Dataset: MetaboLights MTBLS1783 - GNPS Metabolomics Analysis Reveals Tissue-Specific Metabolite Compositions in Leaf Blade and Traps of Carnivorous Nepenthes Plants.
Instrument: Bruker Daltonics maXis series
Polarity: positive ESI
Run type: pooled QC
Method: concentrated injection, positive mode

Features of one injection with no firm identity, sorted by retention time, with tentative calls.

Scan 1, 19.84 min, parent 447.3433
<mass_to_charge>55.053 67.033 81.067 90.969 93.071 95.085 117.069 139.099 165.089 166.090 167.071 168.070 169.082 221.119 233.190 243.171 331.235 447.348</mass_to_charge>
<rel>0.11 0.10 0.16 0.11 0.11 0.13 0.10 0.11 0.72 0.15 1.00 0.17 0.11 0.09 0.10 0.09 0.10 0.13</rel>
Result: Fragments with one fitting formula: 95.085 C7H11+, 55.053 C4H7+. No formula scored well. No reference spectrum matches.

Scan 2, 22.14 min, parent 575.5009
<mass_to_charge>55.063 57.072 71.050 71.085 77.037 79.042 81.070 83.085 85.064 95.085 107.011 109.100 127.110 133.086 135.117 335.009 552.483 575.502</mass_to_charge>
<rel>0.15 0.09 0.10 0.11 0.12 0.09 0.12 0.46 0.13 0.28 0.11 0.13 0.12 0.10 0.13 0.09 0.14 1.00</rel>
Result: Ion formula probably C37H67O4+.

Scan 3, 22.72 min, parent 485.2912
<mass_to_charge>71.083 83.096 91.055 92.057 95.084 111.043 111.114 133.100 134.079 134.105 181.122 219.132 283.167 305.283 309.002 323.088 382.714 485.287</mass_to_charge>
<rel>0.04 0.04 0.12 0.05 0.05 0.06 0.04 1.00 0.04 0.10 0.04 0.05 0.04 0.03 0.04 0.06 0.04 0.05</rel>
<ion>"" "" "C7H7+" "" "" "C6H7O2+" "" "C10H13+" "" "" "" "" "C19H23O2+" "" "" "" "" "precursor"</ion>
Result: [M+H]+ of C29H40O6; a weak lead is CCCc1ccc(C2OC(C(O)CO)C3OC(c4ccc(CCC)cc4)OC(CCC)C3O2)cc1 or something close to it. This scan alone may not settle the call.
Chance of each structure for C29H40O6 [M+H]+: 40% CCCc1ccc(C2OC(C(O)CO)C3OC(c4ccc(CCC)cc4)OC(CCC)C3O2)cc1; 60% not listed

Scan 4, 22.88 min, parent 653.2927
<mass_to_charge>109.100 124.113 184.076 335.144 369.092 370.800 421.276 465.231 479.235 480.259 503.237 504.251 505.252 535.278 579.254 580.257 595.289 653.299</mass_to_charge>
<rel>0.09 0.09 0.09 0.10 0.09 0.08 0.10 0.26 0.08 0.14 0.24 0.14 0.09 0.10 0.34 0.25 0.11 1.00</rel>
<ion>"C8H13+" "" "C12H10NO+" "C25H19O+" "" "" "C31H35N+•" "C34H29N2+ (C3H12N2O7 lost)" "" "" "" "" "C36H31N3+•" "" "" "C35H36N2O6+•" "C35H39N4O5+ (C2H2O2 lost)" "precursor"</ion>
Result: Ion formula probably C37H41N4O7+. This scan alone may not settle the call.

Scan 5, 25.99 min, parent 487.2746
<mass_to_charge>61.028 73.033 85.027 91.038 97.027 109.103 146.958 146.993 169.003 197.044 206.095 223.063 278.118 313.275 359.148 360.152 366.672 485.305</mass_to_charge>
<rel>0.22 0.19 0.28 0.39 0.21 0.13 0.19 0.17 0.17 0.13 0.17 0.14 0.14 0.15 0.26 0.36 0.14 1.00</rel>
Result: Fragments with one fitting formula: 91.038 C3H7O3+, 61.028 C2H5O2+. No formula scored well. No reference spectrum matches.
